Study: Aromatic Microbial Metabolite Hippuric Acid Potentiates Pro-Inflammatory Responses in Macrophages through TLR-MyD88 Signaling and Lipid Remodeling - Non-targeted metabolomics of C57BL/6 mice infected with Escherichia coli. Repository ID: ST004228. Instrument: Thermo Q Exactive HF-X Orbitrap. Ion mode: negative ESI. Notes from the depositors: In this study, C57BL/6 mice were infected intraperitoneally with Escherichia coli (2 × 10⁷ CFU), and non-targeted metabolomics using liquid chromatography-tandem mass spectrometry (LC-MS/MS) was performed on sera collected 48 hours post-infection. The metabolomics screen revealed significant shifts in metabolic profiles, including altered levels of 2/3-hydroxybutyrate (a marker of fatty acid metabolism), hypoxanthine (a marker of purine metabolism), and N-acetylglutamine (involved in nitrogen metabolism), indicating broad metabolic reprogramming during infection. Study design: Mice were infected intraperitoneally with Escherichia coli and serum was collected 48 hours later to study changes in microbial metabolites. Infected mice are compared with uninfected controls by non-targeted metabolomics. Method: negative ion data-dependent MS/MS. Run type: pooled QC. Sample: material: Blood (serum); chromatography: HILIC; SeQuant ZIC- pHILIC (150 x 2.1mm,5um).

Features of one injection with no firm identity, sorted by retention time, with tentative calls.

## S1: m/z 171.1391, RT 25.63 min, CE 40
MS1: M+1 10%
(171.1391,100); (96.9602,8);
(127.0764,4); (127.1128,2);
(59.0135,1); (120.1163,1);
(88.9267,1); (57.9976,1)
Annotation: Ion C10H19O2-, likely [M-H]- of C10H20O2; structure open.

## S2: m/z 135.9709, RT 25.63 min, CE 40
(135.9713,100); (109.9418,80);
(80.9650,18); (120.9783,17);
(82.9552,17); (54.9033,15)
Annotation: Likely inorganic or metal-containing ion. Estimated probability 0.65.

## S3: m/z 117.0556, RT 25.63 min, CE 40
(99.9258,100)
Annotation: Tentative composition C5H9O3-. The spectrum may be mixed.

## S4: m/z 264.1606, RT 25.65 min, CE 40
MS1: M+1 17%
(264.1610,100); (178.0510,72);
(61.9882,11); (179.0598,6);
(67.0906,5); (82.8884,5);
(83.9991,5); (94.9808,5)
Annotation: Tentative composition C15H22NO3-. Estimated probability 0.68.
Peak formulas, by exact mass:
- 178.0510: C9H8NO3- loss of C6H14
- 264.1610: C15H22NO3- (precursor)

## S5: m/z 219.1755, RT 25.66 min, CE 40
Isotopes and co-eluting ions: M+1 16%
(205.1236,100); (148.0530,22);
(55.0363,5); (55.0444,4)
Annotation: Tentative composition C15H23O-. Much of the strong signal is not assigned to this ion.

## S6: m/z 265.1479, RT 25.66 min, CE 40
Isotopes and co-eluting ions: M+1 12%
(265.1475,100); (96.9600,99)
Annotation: Ion C12H25O4S-, likely [M-H]- of C12H26O4S; structure open. Likely class: Organic sulfuric acids and derivatives. Estimated probability 0.86.
Peak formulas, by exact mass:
- 96.9600: HO4S-
- 265.1475: C12H25O4S- (precursor)
Possible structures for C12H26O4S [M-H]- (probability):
- Dodecyl sulfate, CCCCCCCCCCCCOS(=O)(=O)O, p=0.30
- dodecan-5-yl hydrogen sulfate, CCCCCCCC(CCCC)OS(=O)(=O)O, p=0.03
- 2-butyloctyl hydrogen sulfate, CCCCCCC(CCCC)COS(=O)(=O)O, p=0.03
- other, p=0.64

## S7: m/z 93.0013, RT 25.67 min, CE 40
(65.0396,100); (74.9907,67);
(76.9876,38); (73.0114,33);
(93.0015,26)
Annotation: Tentative composition C2H5O2S-. This ion alone may not settle the call. The spectrum may be mixed.

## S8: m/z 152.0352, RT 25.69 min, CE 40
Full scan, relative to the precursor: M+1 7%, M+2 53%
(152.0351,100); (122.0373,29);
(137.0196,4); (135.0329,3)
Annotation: Ion C7H6NO3-, likely [M-H]- of C7H7NO3; structure open.

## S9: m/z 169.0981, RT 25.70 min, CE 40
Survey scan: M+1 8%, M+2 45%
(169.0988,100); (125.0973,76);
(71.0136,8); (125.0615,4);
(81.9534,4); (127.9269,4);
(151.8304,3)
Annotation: Ion formula C8H13N2O2-; adduct and structure open.

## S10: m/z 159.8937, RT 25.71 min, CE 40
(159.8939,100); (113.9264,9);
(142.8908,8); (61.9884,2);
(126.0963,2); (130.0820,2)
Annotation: Likely inorganic or metal-containing ion. A better scan would help confirm this. Estimated probability 0.77.

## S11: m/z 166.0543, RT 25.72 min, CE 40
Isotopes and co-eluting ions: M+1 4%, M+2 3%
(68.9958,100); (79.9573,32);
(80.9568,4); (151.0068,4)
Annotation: Tentative composition C5H12NO3S-. A better scan would help confirm this. Much of the strong signal is not assigned to this ion.

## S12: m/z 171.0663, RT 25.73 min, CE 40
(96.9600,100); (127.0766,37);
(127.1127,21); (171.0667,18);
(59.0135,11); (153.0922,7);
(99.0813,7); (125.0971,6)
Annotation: Ion formula C8H11O4-; adduct and structure open. The spectrum may be mixed.

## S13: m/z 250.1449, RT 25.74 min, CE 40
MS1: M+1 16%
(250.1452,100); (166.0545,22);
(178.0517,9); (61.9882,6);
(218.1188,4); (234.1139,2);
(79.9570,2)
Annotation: Tentative composition C14H20NO3-.

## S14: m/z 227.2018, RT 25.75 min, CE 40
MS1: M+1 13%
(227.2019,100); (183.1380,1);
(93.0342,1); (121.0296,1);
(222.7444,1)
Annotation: Ion C14H27O2-, likely [M-H]- of C14H28O2; structure open.

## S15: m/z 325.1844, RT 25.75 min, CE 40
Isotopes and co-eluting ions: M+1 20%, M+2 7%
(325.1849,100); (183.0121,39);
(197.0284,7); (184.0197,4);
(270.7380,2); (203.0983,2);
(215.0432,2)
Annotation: Tentatively 4-dodecan-6-ylbenzenesulfonic acid, CCCCCCC(CCCCC)c1ccc(S(=O)(=O)O)cc1 or a related isomer (C18H30O3S, [M-H]-). Likely class: Benzene and substituted derivatives. Estimated probability 0.52.
Peak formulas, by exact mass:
- 183.0121: C8H7O3S-
- 184.0197: C8H8O3S-•
- 197.0284: C9H9O3S-
- 325.1849: C18H29O3S- (precursor)
Possible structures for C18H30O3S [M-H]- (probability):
- 4-dodecan-3-ylbenzenesulfonic acid, CCCCCCCCCC(CC)c1ccc(S(=O)(=O)O)cc1, p=0.30
- 4-dodecan-2-ylbenzenesulfonic acid, CCCCCCCCCCC(C)c1ccc(S(=O)(=O)O)cc1, p=0.09
- 4-dodecan-6-ylbenzenesulfonic acid, CCCCCCC(CCCCC)c1ccc(S(=O)(=O)O)cc1, p=0.03
- 4-(4,6,8-trimethylnonan-3-yl)benzenesulfonic acid, CCC(c1ccc(S(=O)(=O)O)cc1)C(C)CC(C)CC(C)C, p=0.03
- other, p=0.55

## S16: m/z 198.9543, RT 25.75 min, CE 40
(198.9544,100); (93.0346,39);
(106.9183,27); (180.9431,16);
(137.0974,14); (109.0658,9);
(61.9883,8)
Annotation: Neutral losses: H2O to 180.9431. The spectrum may be mixed.
